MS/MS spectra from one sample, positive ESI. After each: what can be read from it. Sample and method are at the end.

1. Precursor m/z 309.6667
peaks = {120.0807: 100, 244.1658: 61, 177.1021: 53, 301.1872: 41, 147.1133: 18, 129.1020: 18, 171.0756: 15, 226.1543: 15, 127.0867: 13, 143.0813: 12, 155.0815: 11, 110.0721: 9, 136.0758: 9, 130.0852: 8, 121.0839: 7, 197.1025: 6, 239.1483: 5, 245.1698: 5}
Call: No confident formula. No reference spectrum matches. tR 3.6 min.

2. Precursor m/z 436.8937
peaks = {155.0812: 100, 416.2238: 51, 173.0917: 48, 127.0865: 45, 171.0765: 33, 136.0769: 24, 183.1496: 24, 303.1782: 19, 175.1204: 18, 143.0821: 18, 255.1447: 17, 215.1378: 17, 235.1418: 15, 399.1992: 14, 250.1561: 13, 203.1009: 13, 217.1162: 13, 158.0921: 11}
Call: Small ions: 173.0917 C7H13N2O3+, 171.0765 C7H11N2O3+, 158.0921 C6H12N3O2+, 127.0865 C6H11N2O+. No confident formula. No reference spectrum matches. tR 3.6 min.

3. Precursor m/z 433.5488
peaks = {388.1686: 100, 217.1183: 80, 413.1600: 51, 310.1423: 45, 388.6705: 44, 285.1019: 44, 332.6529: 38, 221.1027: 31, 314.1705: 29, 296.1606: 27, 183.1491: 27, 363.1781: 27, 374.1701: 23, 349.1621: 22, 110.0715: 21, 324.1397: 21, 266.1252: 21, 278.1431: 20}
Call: No confident formula. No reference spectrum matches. tR 3.7 min.

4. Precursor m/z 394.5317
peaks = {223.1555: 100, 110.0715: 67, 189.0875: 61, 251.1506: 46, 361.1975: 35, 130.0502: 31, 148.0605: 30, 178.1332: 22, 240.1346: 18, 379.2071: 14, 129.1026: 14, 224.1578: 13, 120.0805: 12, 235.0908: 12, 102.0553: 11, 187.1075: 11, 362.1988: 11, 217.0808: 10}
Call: Small ions: 130.0502 C5H8NO3+, 129.1026 C6H13N2O+, 120.0805 C8H10N+, 102.0553 C4H8NO2+. No confident formula. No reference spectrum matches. tR 3.5 min.

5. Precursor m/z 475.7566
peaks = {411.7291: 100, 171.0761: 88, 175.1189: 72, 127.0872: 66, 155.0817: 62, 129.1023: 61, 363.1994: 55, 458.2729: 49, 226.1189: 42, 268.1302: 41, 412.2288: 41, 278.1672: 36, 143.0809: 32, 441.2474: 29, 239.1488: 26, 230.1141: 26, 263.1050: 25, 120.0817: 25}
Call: Small ions: 171.0761 C7H11N2O3+, 155.0817 C7H11N2O2+, 143.0809 C6H11N2O2+, 129.1023 C6H13N2O+, 127.0872 C6H11N2O+. No confident formula. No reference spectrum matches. tR 3.8 min.

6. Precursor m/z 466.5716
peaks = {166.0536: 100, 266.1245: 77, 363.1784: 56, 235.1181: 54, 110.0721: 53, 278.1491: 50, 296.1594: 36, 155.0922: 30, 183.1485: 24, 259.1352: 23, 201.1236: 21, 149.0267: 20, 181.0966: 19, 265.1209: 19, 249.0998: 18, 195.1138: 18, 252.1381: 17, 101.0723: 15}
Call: Small ions: 155.0922 C6H11N4O+. No confident formula. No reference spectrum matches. tR 3.8 min.

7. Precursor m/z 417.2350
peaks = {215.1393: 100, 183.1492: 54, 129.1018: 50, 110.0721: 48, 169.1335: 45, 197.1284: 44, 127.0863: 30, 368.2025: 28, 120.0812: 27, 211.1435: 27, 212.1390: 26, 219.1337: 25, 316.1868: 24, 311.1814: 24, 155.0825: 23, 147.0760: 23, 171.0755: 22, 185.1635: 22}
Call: Small ions: 171.0755 C7H11N2O3+, 169.1335 C9H17N2O+, 147.0760 C5H11N2O3+, 120.0812 C8H10N+. No confident formula. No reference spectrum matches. tR 3.8 min.

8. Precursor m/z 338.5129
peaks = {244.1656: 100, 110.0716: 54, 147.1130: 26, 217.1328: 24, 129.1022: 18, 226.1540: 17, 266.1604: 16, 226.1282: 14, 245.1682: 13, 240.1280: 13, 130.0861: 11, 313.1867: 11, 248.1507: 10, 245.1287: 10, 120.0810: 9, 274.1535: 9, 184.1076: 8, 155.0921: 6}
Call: Small ions: 129.1022 C6H13N2O+, 120.0810 C8H10N+. No confident formula. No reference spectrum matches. tR 3.7 min.

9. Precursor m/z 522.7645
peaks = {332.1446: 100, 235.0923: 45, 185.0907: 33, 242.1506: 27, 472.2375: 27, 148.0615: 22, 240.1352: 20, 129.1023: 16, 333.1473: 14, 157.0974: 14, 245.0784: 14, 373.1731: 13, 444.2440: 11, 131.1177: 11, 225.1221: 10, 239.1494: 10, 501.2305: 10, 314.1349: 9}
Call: Small ions: 157.0974 C7H13N2O2+, 129.1023 C6H13N2O+. No confident formula. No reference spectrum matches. tR 3.6 min.

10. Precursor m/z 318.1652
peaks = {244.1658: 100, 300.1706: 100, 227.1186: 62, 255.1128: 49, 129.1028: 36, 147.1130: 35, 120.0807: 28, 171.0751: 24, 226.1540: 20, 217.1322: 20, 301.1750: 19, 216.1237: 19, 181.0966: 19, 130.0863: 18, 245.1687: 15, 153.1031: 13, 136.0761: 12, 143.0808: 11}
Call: Neutral losses: C2H2O3 to 244.1658. Small ions: 147.1130 C6H15N2O2+, 143.0808 C6H11N2O2+, 136.0761 C8H10NO+, 130.0863 C6H12NO2+, 129.1028 C6H13N2O+, 120.0807 C8H10N+. No confident formula. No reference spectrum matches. tR 3.7 min.

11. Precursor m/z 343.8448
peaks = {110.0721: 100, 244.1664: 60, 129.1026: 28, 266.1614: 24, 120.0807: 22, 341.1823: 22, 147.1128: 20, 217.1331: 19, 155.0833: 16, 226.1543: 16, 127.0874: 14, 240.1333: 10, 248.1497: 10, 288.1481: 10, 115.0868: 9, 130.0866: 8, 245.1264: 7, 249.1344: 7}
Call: Small ions: 130.0866 C6H12NO2+, 129.1026 C6H13N2O+, 127.0874 C6H11N2O+, 120.0807 C8H10N+, 115.0868 C5H11N2O+. No confident formula. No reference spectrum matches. tR 3.5 min.

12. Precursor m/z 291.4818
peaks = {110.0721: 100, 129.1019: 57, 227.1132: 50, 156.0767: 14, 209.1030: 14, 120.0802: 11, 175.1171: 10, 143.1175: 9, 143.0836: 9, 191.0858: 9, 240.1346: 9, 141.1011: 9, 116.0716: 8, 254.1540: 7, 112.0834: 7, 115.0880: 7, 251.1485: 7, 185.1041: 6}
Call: No confident formula. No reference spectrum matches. tR 3.5 min.

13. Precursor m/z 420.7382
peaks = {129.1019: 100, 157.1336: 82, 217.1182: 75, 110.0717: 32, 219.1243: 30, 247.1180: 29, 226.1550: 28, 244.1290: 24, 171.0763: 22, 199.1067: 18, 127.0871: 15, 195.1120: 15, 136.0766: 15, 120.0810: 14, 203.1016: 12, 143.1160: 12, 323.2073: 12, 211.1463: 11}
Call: Small ions: 171.0763 C7H11N2O3+, 157.1336 C8H17N2O+, 127.0871 C6H11N2O+, 120.0810 C8H10N+. No confident formula. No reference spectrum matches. tR 3.6 min.

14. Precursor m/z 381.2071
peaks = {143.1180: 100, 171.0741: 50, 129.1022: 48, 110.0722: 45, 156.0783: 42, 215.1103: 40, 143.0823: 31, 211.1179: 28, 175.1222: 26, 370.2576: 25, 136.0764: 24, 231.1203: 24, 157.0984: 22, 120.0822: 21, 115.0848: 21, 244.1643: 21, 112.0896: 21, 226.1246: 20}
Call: Small ions: 143.1180 C7H15N2O+, 136.0764 C8H10NO+, 129.1022 C6H13N2O+. No confident formula. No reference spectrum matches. tR 3.5 min.

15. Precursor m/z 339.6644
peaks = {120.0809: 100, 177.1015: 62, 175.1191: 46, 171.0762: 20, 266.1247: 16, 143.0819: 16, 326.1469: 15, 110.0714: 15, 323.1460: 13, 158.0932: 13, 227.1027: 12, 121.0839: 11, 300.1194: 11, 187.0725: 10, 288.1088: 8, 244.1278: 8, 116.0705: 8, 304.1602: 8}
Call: Small ions: 120.0809 C8H10N+, 116.0705 C5H10NO2+. No confident formula. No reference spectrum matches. tR 3.5 min.

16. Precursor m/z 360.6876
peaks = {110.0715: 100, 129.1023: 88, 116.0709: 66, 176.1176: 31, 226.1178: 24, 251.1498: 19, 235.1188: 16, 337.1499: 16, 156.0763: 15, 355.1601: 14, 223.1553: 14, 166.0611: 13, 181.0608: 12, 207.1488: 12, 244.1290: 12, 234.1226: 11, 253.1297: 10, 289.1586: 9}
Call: Small ions: 156.0763 C6H10N3O2+, 129.1023 C6H13N2O+, 116.0709 C5H10NO2+. No confident formula. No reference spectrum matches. tR 3.6 min.

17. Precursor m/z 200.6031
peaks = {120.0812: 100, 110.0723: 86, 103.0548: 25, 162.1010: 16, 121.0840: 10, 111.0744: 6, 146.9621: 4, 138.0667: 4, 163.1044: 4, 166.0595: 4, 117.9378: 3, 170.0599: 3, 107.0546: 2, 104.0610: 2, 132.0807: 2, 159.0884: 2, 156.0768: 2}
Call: No confident formula. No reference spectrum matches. tR 3.4 min.

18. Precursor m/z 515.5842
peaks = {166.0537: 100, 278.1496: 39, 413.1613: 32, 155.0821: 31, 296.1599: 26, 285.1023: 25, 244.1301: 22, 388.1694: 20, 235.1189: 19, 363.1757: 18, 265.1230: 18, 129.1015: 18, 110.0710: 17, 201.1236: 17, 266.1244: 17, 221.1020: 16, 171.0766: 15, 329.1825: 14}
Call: Small ions: 110.0710 C5H8N3+. No confident formula. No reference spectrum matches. tR 3.8 min.

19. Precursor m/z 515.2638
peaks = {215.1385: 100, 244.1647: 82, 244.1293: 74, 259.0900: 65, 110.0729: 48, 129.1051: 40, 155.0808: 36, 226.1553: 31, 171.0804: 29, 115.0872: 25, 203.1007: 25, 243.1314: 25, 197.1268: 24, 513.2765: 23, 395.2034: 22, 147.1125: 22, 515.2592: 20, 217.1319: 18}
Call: Small ions: 147.1125 C6H15N2O2+, 115.0872 C5H11N2O+. No confident formula. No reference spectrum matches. tR 3.5 min.

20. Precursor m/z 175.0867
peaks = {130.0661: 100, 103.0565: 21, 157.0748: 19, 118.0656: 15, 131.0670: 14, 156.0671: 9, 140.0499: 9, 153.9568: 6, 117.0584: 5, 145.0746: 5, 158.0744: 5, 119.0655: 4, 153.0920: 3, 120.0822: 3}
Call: Composition C10H11N2O+; not identified further. A better scan would help confirm this. tR 3.4 min.

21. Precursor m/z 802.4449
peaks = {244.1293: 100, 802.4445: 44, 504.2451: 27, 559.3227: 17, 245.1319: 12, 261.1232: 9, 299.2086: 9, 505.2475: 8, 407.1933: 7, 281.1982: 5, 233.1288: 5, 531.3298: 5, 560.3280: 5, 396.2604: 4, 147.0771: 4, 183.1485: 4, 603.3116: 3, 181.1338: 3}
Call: [M+H]+ of C38H59N9O10; a weak lead is CC(NC(=O)C(N)CCCCN)C(=O)NC(C(=O)N1CCCC1C(=O)NC(Cc1ccc(O)cc1)C(=O)N1CCCC1C(=O)NC(CCC(N)=O)C(=O)O)C(C)C or something close to it. Likely class: Carboxylic acids and derivatives. (p = 0.52). tR 3.8 min.
Peak formulas, by exact mass: 802.4445: C38H60N9O10+ precursor; 504.2451: C24H34N5O7+; 299.2086: C14H27N4O3+; 261.1232: C14H17N2O3+; 233.1288: C13H17N2O2+
Structure candidates for C38H59N9O10 [M+H]+, most likely first: CC(NC(=O)C(N)CCCCN)C(=O)NC(C(=O)N1CCCC1C(=O)NC(Cc1ccc(O)cc1)C(=O)N1CCCC1C(=O)NC(CCC(N)=O)C(=O)O)C(C)C 0.52; CC(N)C(=O)NC(CCCCN)C(=O)NC(C(=O)N1CCCC1C(=O)NC(Cc1ccc(O)cc1)C(=O)N1CCCC1C(=O)NC(CCC(N)=O)C(=O)O)C(C)C (in silico) 0.04; none of these 0.44

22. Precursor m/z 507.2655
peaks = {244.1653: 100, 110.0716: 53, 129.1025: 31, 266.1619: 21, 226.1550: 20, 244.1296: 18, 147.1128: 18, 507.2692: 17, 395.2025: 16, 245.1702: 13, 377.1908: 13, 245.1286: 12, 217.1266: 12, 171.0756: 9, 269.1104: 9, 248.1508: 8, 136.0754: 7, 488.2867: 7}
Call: Small ions: 171.0756 C7H11N2O3+, 147.1128 C6H15N2O2+, 129.1025 C6H13N2O+. Ranked ion formulas (unconfirmed): C21H39N4O10+ (score 0.10, explains 88%). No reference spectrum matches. tR 3.7 min.

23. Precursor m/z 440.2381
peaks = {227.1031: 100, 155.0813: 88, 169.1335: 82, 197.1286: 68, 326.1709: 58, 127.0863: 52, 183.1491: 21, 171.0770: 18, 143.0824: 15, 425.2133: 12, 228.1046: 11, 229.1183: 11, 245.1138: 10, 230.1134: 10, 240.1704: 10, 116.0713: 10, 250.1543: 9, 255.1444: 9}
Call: Small ions: 169.1335 C9H17N2O+, 116.0713 C5H10NO2+. Ranked ion formulas (unconfirmed): C21H34N3O7+ (score 0.27, explains 90%). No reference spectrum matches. tR 3.5 min.

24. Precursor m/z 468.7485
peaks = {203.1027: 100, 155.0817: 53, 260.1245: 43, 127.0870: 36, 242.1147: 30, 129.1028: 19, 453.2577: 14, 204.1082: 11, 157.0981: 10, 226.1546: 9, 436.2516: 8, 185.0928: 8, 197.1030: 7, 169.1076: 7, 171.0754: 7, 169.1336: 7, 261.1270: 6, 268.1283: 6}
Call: Small ions: 169.1336 C9H17N2O+, 169.1076 C7H13N4O+, 155.0817 C7H11N2O2+, 129.1028 C6H13N2O+, 127.0870 C6H11N2O+. No confident formula. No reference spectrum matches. tR 3.6 min.

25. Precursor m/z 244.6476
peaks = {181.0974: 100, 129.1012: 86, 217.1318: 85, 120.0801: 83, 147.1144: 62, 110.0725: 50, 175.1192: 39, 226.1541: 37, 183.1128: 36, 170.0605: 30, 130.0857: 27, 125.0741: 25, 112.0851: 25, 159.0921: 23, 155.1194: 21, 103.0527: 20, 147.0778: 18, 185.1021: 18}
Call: No confident formula. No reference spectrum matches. tR 3.6 min.

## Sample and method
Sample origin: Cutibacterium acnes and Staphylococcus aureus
Mass spectrometer: maXis
Sample: extract: methanol-water (4:1); medium: BHI with XAD16; material: culture XAD16 extract; method: C18 reversed phase, maXis Q-TOF, ESI positive; setting: anaerobic; treatment: coculture; strain: KPA171202 and JE2
Dataset: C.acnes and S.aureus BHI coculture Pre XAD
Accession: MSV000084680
